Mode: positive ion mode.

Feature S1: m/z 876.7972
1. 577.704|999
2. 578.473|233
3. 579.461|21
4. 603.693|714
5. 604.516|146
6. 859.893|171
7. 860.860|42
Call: Ion formula probably C55H106NO6+. A better scan would help confirm this. Retention 28.1 min.

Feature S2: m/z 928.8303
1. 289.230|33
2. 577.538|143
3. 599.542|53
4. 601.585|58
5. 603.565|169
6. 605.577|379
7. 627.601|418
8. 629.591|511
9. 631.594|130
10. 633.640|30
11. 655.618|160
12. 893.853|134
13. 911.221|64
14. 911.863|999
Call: Composition C59H110NO6+; not identified further. A better scan would help confirm this. Retention 28.5 min.

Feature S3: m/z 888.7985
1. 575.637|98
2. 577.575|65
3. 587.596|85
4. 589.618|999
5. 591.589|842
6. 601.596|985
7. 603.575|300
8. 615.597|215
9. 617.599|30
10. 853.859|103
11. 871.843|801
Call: Ion formula probably C56H106NO6+. A better scan would help confirm this. Retention 28.1 min.

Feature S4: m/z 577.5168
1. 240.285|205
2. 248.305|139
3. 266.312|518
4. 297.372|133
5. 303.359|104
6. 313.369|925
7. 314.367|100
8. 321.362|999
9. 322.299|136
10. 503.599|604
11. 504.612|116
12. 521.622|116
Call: Composition C37H69O4+; not identified further. A better scan would help confirm this. Retention 28.2 min.

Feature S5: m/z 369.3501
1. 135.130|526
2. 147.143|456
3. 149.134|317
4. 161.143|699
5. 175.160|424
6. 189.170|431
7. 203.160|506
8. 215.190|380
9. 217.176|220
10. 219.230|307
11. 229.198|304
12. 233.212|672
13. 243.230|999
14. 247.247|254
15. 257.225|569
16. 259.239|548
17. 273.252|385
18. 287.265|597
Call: Ion formula probably C27H45+. A better scan would help confirm this. Much of the strong signal is not assigned to this ion. Retention 28.2 min.

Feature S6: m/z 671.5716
1. 95.085|27
2. 109.101|32
3. 135.117|45 [C10H15+]
4. 147.117|69 [C11H15+]
5. 149.132|40 [C11H17+]
6. 161.132|70 [C12H17+]
7. 175.148|37
8. 215.179|20
9. 243.210|23
10. 303.229|999 [C18H32NaO2+]
11. 304.232|111
12. 369.351|180 [C27H45+]
13. 370.354|28
14. 671.573|644 [C45H76NaO2+ (precursor)]
Call: Tentatively the lipid CE 18:2 (C45H76O2, [M+Na]+). Confidence 0.57. Retention 28.6 min.

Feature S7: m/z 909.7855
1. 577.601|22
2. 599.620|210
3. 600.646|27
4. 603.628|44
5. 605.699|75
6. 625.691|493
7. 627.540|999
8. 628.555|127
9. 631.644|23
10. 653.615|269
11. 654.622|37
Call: Composition C57H106NaO6+; not identified further. A better scan would help confirm this. Retention 28.8 min.

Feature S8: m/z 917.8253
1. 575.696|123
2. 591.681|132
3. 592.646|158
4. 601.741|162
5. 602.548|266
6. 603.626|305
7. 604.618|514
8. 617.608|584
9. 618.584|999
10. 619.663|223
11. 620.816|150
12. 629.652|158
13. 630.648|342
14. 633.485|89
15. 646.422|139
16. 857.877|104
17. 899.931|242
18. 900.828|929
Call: Ion formula probably C57H109N2O6+. This ion alone may not settle the call. Retention 28.4 min.

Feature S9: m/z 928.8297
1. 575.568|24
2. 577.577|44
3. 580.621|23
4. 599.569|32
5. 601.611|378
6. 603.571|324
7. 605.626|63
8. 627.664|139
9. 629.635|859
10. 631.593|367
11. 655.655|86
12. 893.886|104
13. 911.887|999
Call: Composition C59H110NO6+; not identified further. A better scan would help confirm this. Retention 28.3 min.

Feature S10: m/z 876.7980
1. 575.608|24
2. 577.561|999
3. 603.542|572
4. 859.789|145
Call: Ion formula probably C55H106NO6+. Retention 28.3 min.

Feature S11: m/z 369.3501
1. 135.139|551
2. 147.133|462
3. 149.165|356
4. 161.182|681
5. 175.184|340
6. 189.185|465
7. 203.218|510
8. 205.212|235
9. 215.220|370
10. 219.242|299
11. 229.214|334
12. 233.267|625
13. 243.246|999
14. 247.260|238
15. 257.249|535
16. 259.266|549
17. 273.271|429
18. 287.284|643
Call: Composition C27H45+; not identified further. A better scan would help confirm this. Much of the strong signal is not assigned to this ion. Retention 28.5 min.

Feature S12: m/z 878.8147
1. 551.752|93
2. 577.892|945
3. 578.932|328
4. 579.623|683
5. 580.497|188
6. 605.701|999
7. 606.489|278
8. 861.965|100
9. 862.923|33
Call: Ion formula probably C55H108NO6+. A better scan would help confirm this. Retention 28.8 min.

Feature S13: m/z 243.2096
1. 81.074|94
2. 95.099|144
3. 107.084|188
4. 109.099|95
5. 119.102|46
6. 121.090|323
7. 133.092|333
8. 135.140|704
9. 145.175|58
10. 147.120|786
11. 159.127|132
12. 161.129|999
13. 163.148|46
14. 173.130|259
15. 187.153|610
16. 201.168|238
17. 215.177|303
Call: Composition C18H27+; not identified further. A better scan would help confirm this. Much of the strong signal is not assigned to this ion. Retention 28.6 min.

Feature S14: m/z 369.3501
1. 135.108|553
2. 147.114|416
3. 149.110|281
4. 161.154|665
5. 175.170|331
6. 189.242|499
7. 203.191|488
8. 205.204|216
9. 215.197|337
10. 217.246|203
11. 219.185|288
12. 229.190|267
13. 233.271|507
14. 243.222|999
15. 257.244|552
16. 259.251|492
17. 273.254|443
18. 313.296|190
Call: Ion formula probably C27H45+. A better scan would help confirm this. Much of the strong signal is not assigned to this ion. Retention 28.4 min.

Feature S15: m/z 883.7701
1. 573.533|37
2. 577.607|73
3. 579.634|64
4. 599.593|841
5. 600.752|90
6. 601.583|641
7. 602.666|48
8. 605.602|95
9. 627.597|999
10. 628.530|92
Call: Composition C55H104NaO6+; not identified further. A better scan would help confirm this. Retention 28.8 min.

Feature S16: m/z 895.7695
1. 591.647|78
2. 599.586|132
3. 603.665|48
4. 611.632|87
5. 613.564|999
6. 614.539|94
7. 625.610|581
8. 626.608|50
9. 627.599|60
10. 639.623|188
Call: Composition C56H104NaO6+; not identified further. A better scan would help confirm this. Retention 28.5 min.

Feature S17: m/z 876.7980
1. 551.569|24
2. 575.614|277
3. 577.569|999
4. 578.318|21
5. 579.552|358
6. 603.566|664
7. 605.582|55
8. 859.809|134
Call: Composition C55H106NO6+; not identified further. A better scan would help confirm this. Retention 28.4 min.

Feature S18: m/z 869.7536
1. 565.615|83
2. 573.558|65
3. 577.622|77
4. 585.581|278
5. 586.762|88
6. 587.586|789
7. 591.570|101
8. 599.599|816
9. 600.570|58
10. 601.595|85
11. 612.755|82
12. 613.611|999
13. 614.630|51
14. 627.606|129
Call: Composition C54H102NaO6+; not identified further. A better scan would help confirm this. Retention 28.5 min.

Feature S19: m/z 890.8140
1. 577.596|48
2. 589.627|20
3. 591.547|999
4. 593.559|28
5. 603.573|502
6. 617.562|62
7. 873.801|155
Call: Composition C56H108NO6+; not identified further. A better scan would help confirm this. Retention 28.4 min.

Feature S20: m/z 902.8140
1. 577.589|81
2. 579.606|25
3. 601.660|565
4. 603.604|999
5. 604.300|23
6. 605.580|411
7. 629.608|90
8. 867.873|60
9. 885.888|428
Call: Composition C57H108NO6+; not identified further. Retention 28.4 min.

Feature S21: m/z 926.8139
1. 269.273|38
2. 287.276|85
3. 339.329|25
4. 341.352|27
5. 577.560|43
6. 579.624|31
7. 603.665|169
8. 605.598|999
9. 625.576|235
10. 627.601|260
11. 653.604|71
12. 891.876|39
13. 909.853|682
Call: Ion formula probably C59H108NO6+. Retention 28.1 min.

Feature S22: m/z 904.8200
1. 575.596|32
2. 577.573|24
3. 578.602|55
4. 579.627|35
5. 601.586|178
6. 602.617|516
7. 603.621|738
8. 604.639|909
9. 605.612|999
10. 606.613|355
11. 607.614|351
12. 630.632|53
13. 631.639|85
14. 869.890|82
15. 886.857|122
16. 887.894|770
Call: Ion formula probably C57H108NO6+. What was isolated is the M+2 isotope of that ion. Retention 28.4 min.

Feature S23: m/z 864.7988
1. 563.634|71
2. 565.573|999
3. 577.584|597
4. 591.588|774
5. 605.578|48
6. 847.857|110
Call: Composition C54H106NO6+; not identified further. A better scan would help confirm this. Retention 28.4 min.

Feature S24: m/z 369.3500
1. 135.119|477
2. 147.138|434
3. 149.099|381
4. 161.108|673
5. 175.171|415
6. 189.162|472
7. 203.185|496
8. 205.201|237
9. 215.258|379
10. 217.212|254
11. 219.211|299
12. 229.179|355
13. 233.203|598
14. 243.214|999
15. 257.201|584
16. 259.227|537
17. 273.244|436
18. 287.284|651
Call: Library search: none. No confident formula. By mass alone: 147.138 C8H19O2+. Retention 28.7 min.

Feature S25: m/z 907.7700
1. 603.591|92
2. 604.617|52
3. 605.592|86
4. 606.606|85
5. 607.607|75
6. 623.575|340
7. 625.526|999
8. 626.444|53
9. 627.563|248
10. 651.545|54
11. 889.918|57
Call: Composition C57H104NaO6+; not identified further. This ion alone may not settle the call. Retention 28.3 min.

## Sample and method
MS platform: LTQ Velos ETD
Sample: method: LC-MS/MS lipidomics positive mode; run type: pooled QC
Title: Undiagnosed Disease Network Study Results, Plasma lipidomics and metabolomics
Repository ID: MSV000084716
